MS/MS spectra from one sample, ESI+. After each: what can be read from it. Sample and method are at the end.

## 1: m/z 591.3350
strong (>30%): 591.3362 [C27H52NaO12+ precursor] 519.3141 [C24H48NaO10+ loss of C3H4O2] 447.2927 [C21H44NaO8+]
weak (<5%): 547.3066 201.1264 193.0839 177.0884 175.1104 175.0737 171.1151 165.0881 163.1104 163.0722 161.0943 159.1155 153.0888 151.0715 149.0945 147.0786 145.0996 139.0719 135.0788 133.0994 127.0715 123.0789 121.0996 121.0639 119.0842 111.0430 109.1003 109.0637 105.0685 98.9832 95.0846 95.0484 81.0693
Result: Ion formula probably C27H52NaO12+. (p = 0.68). Eluted at 9.0 min.

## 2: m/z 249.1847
strong (>30%): 249.1846 [C16H25O2+ precursor] 231.1742 [C16H23O+ loss of H2O] 189.1273 [C13H17O+ loss of C3H8O] 161.0961 [C11H13O+ loss of C5H12O]
medium (5-30%): 231.1400 231.1013 217.1220 217.0863 213.1637 [C16H21+ loss of 2 H2O] 203.1430 [C14H19O+ loss of C2H6O] 191.1431 [C13H19O+ loss of C3H6O] 189.1636 [C14H21+ loss of C2H4O2] 189.0910 185.1325 [C14H17+ loss of C2H8O2] 175.1481 [C13H19+ loss of C3H6O2] 175.1117 [C12H15O+ loss of C4H10O] 175.0753 173.1324 [C13H17+ loss of C3H8O2] 171.1167 [C13H15+ loss of C3H10O2] 161.1324 [C12H17+ loss of C4H8O2] 157.1013 147.1168 [C11H15+] 147.0804 [C10H11O+] 145.1012 [C11H13+] 143.0856 133.1012 [C10H13+] 131.0857 [C10H11+] 119.0857 [C9H11+] 107.0859 [C8H11+] 105.0702 [C8H9+]
weak (<5%): 207.1377 [C13H19O2+ loss of C3H6] 187.1480 173.0963 133.0648 [C9H9O+] 121.1014 95.0860 [C7H11+]
Result: Ion C16H25O2+, likely [M+H]+ of C16H24O2; structure open. (p = 0.81). Eluted at 9.0 min.

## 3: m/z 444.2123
strong (>30%): 363.1337 [C21H19N2O4+ loss of C2H11NO2] 188.0705 [C11H10NO2+] 144.0807 [C10H10N+]
medium (5-30%): 413.1704 [C22H25N2O6+ loss of CH5N] 409.2198 395.1599 [C22H23N2O5+ loss of CH7NO] 319.1440 [C20H19N2O2+] 220.0965 [C12H14NO3+] 132.0444 [C8H6NO+] 117.0548 [C5H9O3+]
weak (<5%): 381.1440 377.1948 349.2015 [C20H29O5+ loss of C3HN3O] 262.1096 207.1011 202.0855 179.1066 175.1117 161.0961 160.1118 158.0961 147.0803 145.1012 143.0721 133.1012 132.0807 121.1013 121.0649 119.0856 117.0687 115.0756 107.0858 105.0701 95.0859 93.0704 81.0705
Result: Ion formula probably C23H30N3O6+. (p = 0.56). Eluted at 9.0 min.

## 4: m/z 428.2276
strong (>30%): 303.1589 [C18H23O4+]
medium (5-30%): 393.1876 307.1073 243.1379 188.0705 [C11H10NO2+] 132.0444 117.0548 [C5H9O3+]
weak (<5%): 411.1520 379.1730 361.2005 361.1622 343.1899 333.1685 315.1949 277.1430 247.1318 225.1277 219.0652 193.0859 175.1117 161.0961 159.1169 149.0961 144.0809 133.1012 133.0649 129.0911 [C7H13O2+] 121.1014 119.0857 111.0807 109.1014 107.0859 105.0550 95.0860 83.0861 81.0704
Result: Ion formula probably C21H34NO8+. This spectrum alone may not be enough to confirm it. (p = 0.54). Eluted at 9.0 min.

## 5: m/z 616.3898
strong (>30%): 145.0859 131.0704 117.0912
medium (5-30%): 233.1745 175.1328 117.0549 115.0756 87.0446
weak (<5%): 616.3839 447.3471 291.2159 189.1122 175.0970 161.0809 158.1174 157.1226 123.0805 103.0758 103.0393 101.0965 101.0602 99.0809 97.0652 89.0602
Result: Candidate ion formulas, none certain: C28H58NO13+ (score 0.57, explains 100%). Top candidate: [M+NH4]+ of C28H54O13. Assuming C28H58NO13+: assigned ions: 233.1745 C12H25O4+, 175.1328 C9H19O3+, 175.0970 C8H15O4+, 145.0859 C7H13O3+, 131.0704 C6H11O3+, 117.0912 C6H13O2+, 117.0549 C5H9O3+, 115.0756 C6H11O2+, 87.0446 C4H7O2+. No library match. Eluted at 9.1 min.

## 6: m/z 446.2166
strong (>30%): 446.2168 [C24H32NO7+ precursor] 135.0804 [C9H11O+] 116.0708 [C5H10NO2+]
medium (5-30%): 386.1961 [C22H28NO5+ loss of C2H4O2] 267.1377 [C18H19O2+] 219.1379 [C14H19O2+] 218.1022 [C9H16NO5+] 200.0916 [C9H14NO4+] 179.1065 [C11H15O2+] 174.0760 [C7H12NO4+] 161.0961 [C11H13O+] 146.0811 [C6H12NO3+] 133.1012 [C10H13+] 132.0444 [C8H6NO+] 117.0548 [C5H9O3+] 105.0702 [C8H9+] 88.0762 [C4H10NO+]
weak (<5%): 397.1321 293.0913 237.1476 191.1429 173.1324 161.0809 158.0813 149.0959 147.1168 [C11H15+] 133.0648 131.0703 121.1013 119.0857 107.0858 107.0494 [C7H7O+] 102.0553 [C4H8NO2+] 93.0704 91.0547 81.0704
Result: Ion C24H32NO7+, likely [M+H]+ of C24H31NO7; structure open. (p = 0.87). Eluted at 9.1 min.
Possible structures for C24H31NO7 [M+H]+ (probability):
COC(=O)CN(CC(=O)OC)CC(O)COc1ccc(C(C)(C)c2ccc(O)cc2)cc1 (in silico), p=0.10
something else, p=0.90

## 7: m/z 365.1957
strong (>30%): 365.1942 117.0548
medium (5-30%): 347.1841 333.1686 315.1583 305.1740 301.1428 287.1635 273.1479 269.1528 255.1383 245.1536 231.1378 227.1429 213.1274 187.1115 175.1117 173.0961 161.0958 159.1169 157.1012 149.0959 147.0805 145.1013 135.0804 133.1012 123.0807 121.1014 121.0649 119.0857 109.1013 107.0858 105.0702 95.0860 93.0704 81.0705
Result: Candidate ion formulas, none certain: C20H29O6+ (score 0.86, explains 62%). Top candidate: [M+H]+ of C20H28O6. Assuming C20H29O6+: main product ions: 255.1383 C17H19O2+, 245.1536 C16H21O2+, 231.1378 C15H19O2+, 227.1429 C16H19O+, 213.1274 C15H17O+, 187.1115 C13H15O+, 175.1117 C12H15O+, 173.0961 C12H13O+, 161.0958 C11H13O+, 159.1169 C12H15+, 157.1012 C12H13+, 149.0959 C10H13O+, 147.0805 C10H11O+, 145.1013 C11H13+, 135.0804 C9H11O+, 133.1012 C10H13+, 123.0807 C8H11O+, 121.1014 C9H13+, 121.0649 C8H9O+, 119.0857 C9H11+, 117.0548 C5H9O3+, 109.1013 C8H13+, 107.0858 C8H11+, 105.0702 C8H9+, 95.0860 C7H11+, 93.0704 C7H9+, 81.0705 C6H9+. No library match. Eluted at 9.1 min.

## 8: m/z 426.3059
strong (>30%): 159.1168 [C12H15+] 145.0859 [C7H13O3+] 117.0912 [C6H13O2+]
medium (5-30%): 426.3095 [C20H44NO8+ precursor] 391.2102 377.1955 359.1845 331.1902 313.1511 299.1638 233.1744 [C12H25O4+] 187.0714 175.1329 [C9H19O3+] 175.1118 [C12H15O+] 173.0556 171.1378 [C10H19O2+] 155.0449 131.0704 [C6H11O3+] 127.0502 121.1013 [C9H13+] 117.0548 [C5H9O3+] 115.0756 [C6H11O2+] 113.0600 [C6H9O2+] 97.0652 [C6H9O+] 87.0446 [C4H7O2+] 81.0704 [C6H9+]
weak (<5%): 345.1698 317.1743 281.1546 171.1015 [C9H15O3+] 119.0856 [C9H11+] 109.1015 [C8H13+] 107.0858 [C8H11+] 99.0808 [C6H11O+] 95.0859 [C7H11+] 95.0496 [C6H7O+]
Result: Ion formula probably C20H44NO8+. This spectrum alone may not be enough to confirm it. (p = 0.64). Eluted at 9.1 min.

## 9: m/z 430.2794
strong (>30%): 163.1117 [C11H15O+] 135.1169 [C10H15+] 117.0549 [C5H9O3+] 93.0703 [C7H9+]
medium (5-30%): 305.1655 303.1583 251.1481 241.1430 [C13H21O4+] 221.1534 [C14H21O2+] 207.1015 [C12H15O3+] 203.1431 [C14H19O+] 193.1586 [C13H21O+] 161.0958 [C11H13O+] 155.0703 [C8H11O3+] 151.1117 [C10H15O+] 149.0961 [C10H13O+] 147.1167 [C11H15+] 147.0804 [C10H11O+] 145.1011 [C11H13+] 133.1012 [C10H13+] 121.1014 [C9H13+] 121.0650 [C8H9O+] 119.0857 [C9H11+] 117.0912 [C6H13O2+] 109.0650 [C7H9O+] 107.0859 [C8H11+] 107.0495 [C7H7O+] 105.0703 [C8H9+] 95.0860 [C7H11+] 91.0547 [C7H7+] 81.0704 [C6H9+] 79.0548 [C6H7+]
weak (<5%): 181.1219 [C11H17O2+] 179.1428 [C12H19O+] 175.1118 [C12H15O+] 123.0806 [C8H11O+]
Result: Ion formula probably C22H40NO7+. (p = 0.72). Eluted at 9.2 min.

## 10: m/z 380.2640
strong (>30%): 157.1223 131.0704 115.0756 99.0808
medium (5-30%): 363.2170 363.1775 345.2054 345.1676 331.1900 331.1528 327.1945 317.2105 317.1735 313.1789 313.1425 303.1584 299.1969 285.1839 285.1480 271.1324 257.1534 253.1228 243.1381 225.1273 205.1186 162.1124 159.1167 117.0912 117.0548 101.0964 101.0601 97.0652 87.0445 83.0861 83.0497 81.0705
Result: Candidate ion formulas, none certain: C18H38NO7+ (score 0.76, explains 57%). Top candidate: [M+NH4]+ of C18H34O7. Assuming C18H38NO7+: fragments: 162.1124 C7H16NO3+, 159.1167 C12H15+, 157.1223 C9H17O2+, 131.0704 C6H11O3+, 117.0912 C6H13O2+, 117.0548 C5H9O3+, 115.0756 C6H11O2+, 101.0964 C6H13O+, 101.0601 C5H9O2+, 99.0808 C6H11O+, 97.0652 C6H9O+, 87.0445 C4H7O2+, 83.0861 C6H11+, 83.0497 C5H7O+, 81.0705 C6H9+. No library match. Eluted at 9.2 min.

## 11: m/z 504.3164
strong (>30%): 219.1378 [C14H19O2+] 179.1065 [C11H15O2+] 161.0960 [C11H13O+] 133.1012 [C10H13+] 117.0548 [C5H9O3+] 105.0702 [C8H9+]
medium (5-30%): 309.1906 [C14H29O7+] 237.1482 [C14H21O3+] 207.1377 [C13H19O2+] 201.1273 [C14H17O+] 191.1429 [C13H19O+] 173.1324 [C13H17+] 161.1323 [C12H17+] 151.1117 [C10H15O+] 149.0960 [C10H13O+] 147.1167 [C11H15+] 145.1011 [C11H13+] 145.0859 [C7H13O3+] 143.0854 [C11H11+] 135.1168 [C10H15+] 131.0855 [C10H11+] 121.1013 [C9H13+] 119.0857 [C9H11+] 117.0912 [C6H13O2+] 115.0756 [C6H11O2+] 107.0858 [C8H11+] 93.0703 [C7H9+] 91.0547 [C7H7+] 87.0445 [C4H7O2+] 81.0704 [C6H9+]
weak (<5%): 175.1327 163.1114 [C11H15O+] 135.0804 [C9H11O+] 132.0444 113.0601 99.0444 [C5H7O2+]
Result: Ion C25H46NO9+, likely [M+NH4]+ of C25H42O9; structure open. (p = 0.88). Eluted at 9.2 min.

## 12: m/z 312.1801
strong (>30%): 277.1437 [C16H21O4+ loss of H2O + NH3] 249.1483 [C15H21O3+ loss of CH5NO2] 221.1171 [C13H17O3+ loss of C3H9NO2] 193.0859 [C11H13O3+] 193.0496 179.0702 [C10H11O3+] 107.0495 [C7H7O+]
medium (5-30%): 312.1813 [C16H26NO5+ precursor] 295.1902 295.1541 [C16H23O5+ loss of NH3] 277.1787 238.1152 237.1122 [C13H17O4+ loss of C3H9NO] 235.1328 [C14H19O3+ loss of C2H7NO2] 217.1223 [C14H17O2+ loss of C2H9NO3] 211.0598 [C10H11O5+] 210.1205 209.1170 [C12H17O3+] 207.1015 [C12H15O3+] 189.1273 [C13H17O+] 175.1116 [C12H15O+] 175.0754 167.0702 [C9H11O3+] 165.0546 [C9H9O3+] 161.0961 [C11H13O+] 161.0596 [C10H9O2+] 151.0754 [C9H11O2+] 147.0804 [C10H11O+] 135.0442 [C8H7O2+] 133.0648 [C9H9O+] 129.0911 [C7H13O2+] 121.0650 [C8H9O+] 117.0549 [C5H9O3+] 111.0807 [C7H11O+] 105.0702 [C8H9+] 83.0861 [C6H11+]
Result: Ion C16H26NO5+, likely [M+NH4]+ of C16H22O5; structure open. (p = 0.87). Eluted at 9.3 min.

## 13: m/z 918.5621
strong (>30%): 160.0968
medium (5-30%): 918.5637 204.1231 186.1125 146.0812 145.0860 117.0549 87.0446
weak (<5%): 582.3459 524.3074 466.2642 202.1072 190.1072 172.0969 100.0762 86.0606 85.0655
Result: By mass alone: 160.0968 C7H14NO3+, 146.0812 C6H12NO3+, 145.0860 C7H13O3+, 117.0549 C5H9O3+, 87.0446 C4H7O2+. Formula: undetermined. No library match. Eluted at 9.3 min.

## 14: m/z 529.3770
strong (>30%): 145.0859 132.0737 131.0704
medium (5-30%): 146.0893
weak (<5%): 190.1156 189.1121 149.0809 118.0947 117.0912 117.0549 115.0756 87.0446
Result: Ion formula probably C25H54NO10+. What was isolated is the M+1 isotope of that ion. (p = 0.56). Eluted at 9.4 min.

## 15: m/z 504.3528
strong (>30%): 219.1377 [C14H19O2+] 179.1065 [C11H15O2+] 161.0959 [C11H13O+] 133.1011 [C10H13+] 117.0548 [C5H9O3+] 105.0702 [C8H9+]
medium (5-30%): 237.1482 [C14H21O3+] 223.1322 205.1221 [C13H17O2+] 191.1429 [C13H19O+] 173.1324 [C13H17+] 165.0909 [C10H13O2+] 159.1166 [C12H15+] 151.1117 [C10H15O+] 149.0960 [C10H13O+] 147.1166 [C11H15+] 145.1011 [C11H13+] 143.0854 [C11H11+] 135.1167 [C10H15+] 135.0804 [C9H11O+] 131.0856 [C10H11+] 131.0703 [C6H11O3+] 121.1013 [C9H13+] 119.0857 [C9H11+] 117.0912 [C6H13O2+] 107.0858 [C8H11+] 99.0444 [C5H7O2+] 93.0703 [C7H9+] 91.0546 [C7H7+] 81.0704 [C6H9+]
weak (<5%): 201.1272 [C14H17O+] 163.1116 [C11H15O+] 161.1320 115.0756 [C6H11O2+] 87.0445 [C4H7O2+] 79.0548
Result: Ion C26H50NO8+, likely [M+NH4]+ of C26H46O8; structure open. (p = 0.72). Eluted at 9.4 min.

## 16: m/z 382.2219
strong (>30%): 251.1276 [C14H19O4+] 117.0548 [C5H9O3+]
medium (5-30%): 365.1953 347.1856 [C20H27O5+ loss of H2O + NH3] 333.1698 [C19H25O5+ loss of CH7NO] 319.1906 [C19H27O4+ loss of CH5NO2] 315.1592 [C19H23O4+ loss of CH9NO2] 305.1752 [C18H25O4+ loss of C2H7NO2] 287.1644 [C18H23O3+ loss of C2H9NO3] 265.1432 [C15H21O4+] 255.1381 [C17H19O2+] 145.0859 [C7H13O3+] 135.0804 [C9H11O+]
weak (<5%): 347.2227 329.1747 315.1957 301.2164 301.1802 301.1438 287.2005 273.1487 [C17H21O3+] 269.1540 259.1695 257.1537 245.1533 237.0753 231.1376 227.1429 213.1273 159.1169 149.0961 137.0960 133.1012 109.1014 [C8H13+] 107.0859 95.0859 [C7H11+]
Result: Ion C20H32NO6+, likely [M+NH4]+ of C20H28O6; structure open. (p = 0.86). Eluted at 9.4 min.

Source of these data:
Source given for the study: environmental samples
Instrument: Q Exactive
Preparation in this study: Seawater solid-phase extraction on PPL cartridges, analysed by untargeted LC-MS/MS on a Q Exactive.
Run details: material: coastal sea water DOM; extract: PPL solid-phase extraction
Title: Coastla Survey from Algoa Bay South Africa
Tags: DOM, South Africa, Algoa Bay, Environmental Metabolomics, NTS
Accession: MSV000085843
